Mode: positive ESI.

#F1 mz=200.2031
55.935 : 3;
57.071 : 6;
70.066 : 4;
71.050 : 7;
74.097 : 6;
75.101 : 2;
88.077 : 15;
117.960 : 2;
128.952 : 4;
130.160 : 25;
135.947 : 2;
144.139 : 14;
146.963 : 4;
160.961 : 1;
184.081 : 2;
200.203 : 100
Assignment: Likely formula C12H25NO ([M+H]+, ion C12H26NO+). This scan alone may not settle the call. Confidence 0.80. Eluted at 7.1 min.
Peaks:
200.203 = C12H26NO+ precursor
144.139 = C8H18NO+
130.160 = C8H20N+
88.077 = C4H10NO+
74.097 = C4H12N+
71.050 = C4H7O+
70.066 = C4H8N+
57.071 = C4H9+
Structure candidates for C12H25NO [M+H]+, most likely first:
N,N-dibutylbutanamide, CCCCN(CCCC)C(=O)CCC: 35%
not listed: 65%

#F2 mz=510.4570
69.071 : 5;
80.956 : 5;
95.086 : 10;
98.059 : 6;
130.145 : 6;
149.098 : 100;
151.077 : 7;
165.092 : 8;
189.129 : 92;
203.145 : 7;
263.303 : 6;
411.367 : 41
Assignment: Low-mass fragments fit 95.086 C7H11+, 69.071 C5H9+. Tentative formulas, best first: C31H60NO4+ (85% of fragment height). Eluted at 7.4 min.

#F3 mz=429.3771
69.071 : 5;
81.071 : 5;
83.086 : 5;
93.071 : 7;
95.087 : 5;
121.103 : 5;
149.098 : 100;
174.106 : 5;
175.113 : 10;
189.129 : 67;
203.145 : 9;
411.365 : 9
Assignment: Composition C29H49O2+; not identified further. Class: Prenol lipids. This scan alone may not settle the call. Confidence 0.92. Eluted at 7.4 min.
Peaks:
411.365 = C29H47O+
203.145 = C14H19O+
189.129 = C13H17O+
175.113 = C12H15O+
149.098 = C10H13O+
121.103 = C9H13+
95.087 = C7H11+
93.071 = C7H9+
83.086 = C6H11+
81.071 = C6H9+
69.071 = C5H9+
Structure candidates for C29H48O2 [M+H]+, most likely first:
CC(C)=CCCC(C)CCCC(C)CCCC1(C)CCc2c(C)c(O)c(C)c(C)c2O1: 8%
Cc1cc(C)c2c(c1C)OC(C)(CCCC(C)CCCC(C)CCCC1(C)CO1)CC2 (in silico): 5%
Cc1cc(C)c2c(c1C)OC(C)(CCCC(C)CCCC(C)CCCC(C)C=O)CC2 (in silico): 3%
not listed: 84%

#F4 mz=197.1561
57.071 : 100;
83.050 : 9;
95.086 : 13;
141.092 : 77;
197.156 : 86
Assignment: Tentative composition C12H21O2+. This scan alone may not settle the call. Confidence 0.51. Eluted at 7.1 min.
Peaks:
197.156 = C12H21O2+ precursor
141.092 = C8H13O2+
95.086 = C7H11+
83.050 = C5H7O+
57.071 = C4H9+
Structure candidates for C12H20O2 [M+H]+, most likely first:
2-tert-butyl-5,5-dimethylcyclohexane-1,3-dione, CC1(C)CC(=O)C(C(C)(C)C)C(=O)C1: 20%
5,5-dimethyl-3-(2-methylpropoxy)cyclohex-2-en-1-one, CC(C)COC1=CC(=O)CC(C)(C)C1: 3%
not listed: 77%

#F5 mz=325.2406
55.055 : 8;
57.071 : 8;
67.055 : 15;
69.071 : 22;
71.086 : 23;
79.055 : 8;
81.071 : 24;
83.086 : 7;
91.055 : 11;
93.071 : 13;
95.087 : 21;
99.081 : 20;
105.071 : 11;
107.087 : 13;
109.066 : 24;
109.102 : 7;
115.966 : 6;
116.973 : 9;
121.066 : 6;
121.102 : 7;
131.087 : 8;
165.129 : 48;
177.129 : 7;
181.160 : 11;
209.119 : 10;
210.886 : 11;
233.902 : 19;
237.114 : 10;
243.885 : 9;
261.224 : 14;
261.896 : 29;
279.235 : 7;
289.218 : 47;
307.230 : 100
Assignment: Likely formula C19H32O4 ([M+H]+, ion C19H33O4+). Confidence 0.75. Eluted at 7.2 min.
Peaks:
307.230 = C19H31O3+
289.218 = C19H29O2+
279.235 = C18H31O2+
261.224 = C18H29O+
209.119 = C12H17O3+
181.160 = C12H21O+
177.129 = C12H17O+
165.129 = C11H17O+
131.087 = C10H11+
121.102 = C9H13+
121.066 = C8H9O+
109.102 = C8H13+
109.066 = C7H9O+
107.087 = C8H11+
105.071 = C8H9+
99.081 = C6H11O+
95.087 = C7H11+
93.071 = C7H9+
91.055 = C7H7+
83.086 = C6H11+
81.071 = C6H9+
79.055 = C6H7+
71.086 = C5H11+
69.071 = C5H9+
67.055 = C5H7+
57.071 = C4H9+
55.055 = C4H7+

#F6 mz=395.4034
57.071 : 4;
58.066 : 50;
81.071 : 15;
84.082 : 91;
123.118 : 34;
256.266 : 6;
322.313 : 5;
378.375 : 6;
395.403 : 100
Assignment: [M+H]+ of C25H50N2O; a weak lead is N-(2,2,6,6-tetramethylpiperidin-4-yl)hexadecanamide, CCCCCCCCCCCCCCCC(=O)NC1CC(C)(C)NC(C)(C)C1 or something close to it. This scan alone may not settle the call. Confidence 0.61. Eluted at 7.2 min.
Peaks:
395.403 = C25H51N2O+ precursor
378.375 = C25H48NO+
322.313 = C21H40NO+
256.266 = C16H34NO+
123.118 = C9H15+
84.082 = C5H10N+
81.071 = C6H9+
58.066 = C3H8N+
57.071 = C4H9+
Structure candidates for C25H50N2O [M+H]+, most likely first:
N-(2,2,6,6-tetramethylpiperidin-4-yl)hexadecanamide, CCCCCCCCCCCCCCCC(=O)NC1CC(C)(C)NC(C)(C)C1: 61%
not listed: 39%

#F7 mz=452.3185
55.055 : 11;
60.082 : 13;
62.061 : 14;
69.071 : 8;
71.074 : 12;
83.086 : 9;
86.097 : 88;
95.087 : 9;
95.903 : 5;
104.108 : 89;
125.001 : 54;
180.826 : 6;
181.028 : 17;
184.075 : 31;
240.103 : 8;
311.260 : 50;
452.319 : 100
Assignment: A weak lead: LPC O-14:1, C22H46NO6P, [M+H]+. This scan alone may not settle the call. Confidence 0.52. Eluted at 7.2 min.
Peaks:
452.319 = C22H47NO6P+ precursor
311.260 = C19H35O3+
125.001 = C2H6O4P+
104.108 = C5H14NO+
95.087 = C7H11+
86.097 = C5H12N+
83.086 = C6H11+
69.071 = C5H9+
62.061 = C2H8NO+
60.082 = C3H10N+
55.055 = C4H7+

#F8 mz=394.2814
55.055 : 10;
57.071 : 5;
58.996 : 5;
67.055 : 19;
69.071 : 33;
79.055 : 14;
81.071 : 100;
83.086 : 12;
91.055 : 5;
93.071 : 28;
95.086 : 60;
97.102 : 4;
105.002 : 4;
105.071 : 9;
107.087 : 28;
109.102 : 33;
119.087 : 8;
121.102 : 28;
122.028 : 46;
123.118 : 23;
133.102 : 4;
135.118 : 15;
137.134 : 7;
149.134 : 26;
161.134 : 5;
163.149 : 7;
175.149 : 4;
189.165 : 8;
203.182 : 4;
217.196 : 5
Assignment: Tentatively S-geranylgeranyl-cysteine, CC(C)=CCCC(C)=CCCC(C)=CCCC(C)=CCSCC(N)C(=O)O (C23H39NO2S, [M+H]+). Class: Prenol lipids. Confidence 0.58. Eluted at 7.4 min.
Peaks:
189.165 = C14H21+
175.149 = C13H19+
163.149 = C12H19+
161.134 = C12H17+
149.134 = C11H17+
137.134 = C10H17+
135.118 = C10H15+
133.102 = C10H13+
123.118 = C9H15+
122.028 = C3H8NO2S+
121.102 = C9H13+
119.087 = C9H11+
109.102 = C8H13+
107.087 = C8H11+
105.071 = C8H9+
105.002 = C3H5O2S+
97.102 = C7H13+
95.086 = C7H11+
93.071 = C7H9+
91.055 = C7H7+
83.086 = C6H11+
81.071 = C6H9+
79.055 = C6H7+
69.071 = C5H9+
67.055 = C5H7+
58.996 = C2H3S+
57.071 = C4H9+
55.055 = C4H7+
Structure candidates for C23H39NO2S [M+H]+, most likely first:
S-geranylgeranyl-cysteine, CC(C)=CCCC(C)=CCCC(C)=CCCC(C)=CCSCC(N)C(=O)O: 58%
CC(C)=CCCC(C)=CCC(C=C(C)CCC=C(C)C)SCC(N)C(=O)O: 6%
CC(C)=CCCC(C)=CCCC(C)=CCCC(C)=CCNC(CS)C(=O)O: 5%
CC(C)=CCCC(C)=CCCC(C)=CCCC(C)=CCOC(=O)C(N)CS: 3%
not listed: 28%

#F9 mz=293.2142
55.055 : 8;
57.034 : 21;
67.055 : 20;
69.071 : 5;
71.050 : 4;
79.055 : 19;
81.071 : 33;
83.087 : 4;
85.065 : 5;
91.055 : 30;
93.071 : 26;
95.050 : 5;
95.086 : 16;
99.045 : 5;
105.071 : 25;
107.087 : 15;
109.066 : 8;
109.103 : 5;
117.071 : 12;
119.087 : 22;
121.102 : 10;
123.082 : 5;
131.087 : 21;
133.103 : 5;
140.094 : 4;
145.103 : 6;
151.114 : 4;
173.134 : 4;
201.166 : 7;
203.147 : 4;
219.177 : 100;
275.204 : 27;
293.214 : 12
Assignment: Composition C18H29O3+; not identified further. This scan alone may not settle the call. Confidence 0.93. Eluted at 7.3 min.
Peaks:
293.214 = C18H29O3+ precursor
275.204 = C18H27O2+
219.177 = C15H23O+
201.166 = C15H21+
173.134 = C13H17+
151.114 = C10H15O+
145.103 = C11H13+
133.103 = C10H13+
131.087 = C10H11+
123.082 = C8H11O+
121.102 = C9H13+
119.087 = C9H11+
117.071 = C9H9+
109.103 = C8H13+
109.066 = C7H9O+
107.087 = C8H11+
105.071 = C8H9+
99.045 = C5H7O2+
95.086 = C7H11+
95.050 = C6H7O+
93.071 = C7H9+
91.055 = C7H7+
85.065 = C5H9O+
83.087 = C6H11+
81.071 = C6H9+
79.055 = C6H7+
71.050 = C4H7O+
69.071 = C5H9+
67.055 = C5H7+
57.034 = C3H5O+
55.055 = C4H7+

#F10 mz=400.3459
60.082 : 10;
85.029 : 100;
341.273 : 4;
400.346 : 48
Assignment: Composition C23H46NO4+; not identified further. Class: Fatty Acyls. This scan alone may not settle the call. Confidence 0.91. Eluted at 7.2 min.
Peaks:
400.346 = C23H46NO4+ precursor
341.273 = C20H37O4+
85.029 = C4H5O2+
60.082 = C3H10N+

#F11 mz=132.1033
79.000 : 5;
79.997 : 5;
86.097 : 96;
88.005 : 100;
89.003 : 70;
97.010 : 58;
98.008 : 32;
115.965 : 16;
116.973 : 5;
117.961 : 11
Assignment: Composition C6H14NO2+; not identified further. This scan alone may not settle the call. Much of the strong signal is not assigned to this ion. Eluted at 7.4 min.

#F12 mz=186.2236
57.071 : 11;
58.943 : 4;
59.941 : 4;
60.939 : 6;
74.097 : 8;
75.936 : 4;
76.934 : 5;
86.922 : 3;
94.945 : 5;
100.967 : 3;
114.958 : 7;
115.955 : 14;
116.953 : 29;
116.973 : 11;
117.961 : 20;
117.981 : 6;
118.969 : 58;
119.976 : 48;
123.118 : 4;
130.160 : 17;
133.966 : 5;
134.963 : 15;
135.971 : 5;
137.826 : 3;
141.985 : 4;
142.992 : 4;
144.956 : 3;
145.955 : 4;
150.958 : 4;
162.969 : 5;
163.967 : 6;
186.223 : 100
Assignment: Composition C12H28N+; not identified further. This scan alone may not settle the call. Much of the strong signal is not assigned to this ion. Eluted at 7.2 min.

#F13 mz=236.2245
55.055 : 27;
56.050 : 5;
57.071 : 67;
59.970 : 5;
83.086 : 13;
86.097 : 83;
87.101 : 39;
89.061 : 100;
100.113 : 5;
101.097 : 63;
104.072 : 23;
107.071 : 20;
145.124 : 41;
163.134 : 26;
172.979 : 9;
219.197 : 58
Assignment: Tentative composition C12H30NO3+. This scan alone may not settle the call. Confidence 0.54. Eluted at 7.2 min.
Peaks:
219.197 = C12H27O3+
163.134 = C8H19O3+
107.071 = C4H11O3+
101.097 = C6H13O+
83.086 = C6H11+
57.071 = C4H9+
55.055 = C4H7+

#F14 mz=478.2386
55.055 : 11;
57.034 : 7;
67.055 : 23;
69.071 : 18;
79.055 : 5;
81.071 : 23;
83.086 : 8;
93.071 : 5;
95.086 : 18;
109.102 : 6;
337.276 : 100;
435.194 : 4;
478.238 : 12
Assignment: Low-mass fragments fit 109.102 C8H13+, 95.086 C7H11+, 93.071 C7H9+, 83.086 C6H11+, 81.071 C6H9+, 69.071 C5H9+, 67.055 C5H7+, 57.034 C3H5O+, 55.055 C4H7+. Eluted at 7.3 min.

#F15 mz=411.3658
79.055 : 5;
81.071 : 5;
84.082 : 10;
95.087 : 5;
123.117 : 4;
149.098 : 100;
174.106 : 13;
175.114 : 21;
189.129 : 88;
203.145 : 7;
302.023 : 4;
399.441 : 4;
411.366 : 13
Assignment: Low-mass fragments fit 84.082 C5H10N+, 79.055 C6H7+. Eluted at 7.4 min.

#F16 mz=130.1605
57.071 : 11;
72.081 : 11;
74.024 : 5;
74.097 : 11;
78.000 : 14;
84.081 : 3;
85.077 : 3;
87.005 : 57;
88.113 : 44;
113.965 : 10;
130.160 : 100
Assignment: Composition C8H20N+; not identified further. May be an in-source fragment. Eluted at 7.4 min.

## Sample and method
Organism: Mus musculus
Instrument: Q Exactive
Project: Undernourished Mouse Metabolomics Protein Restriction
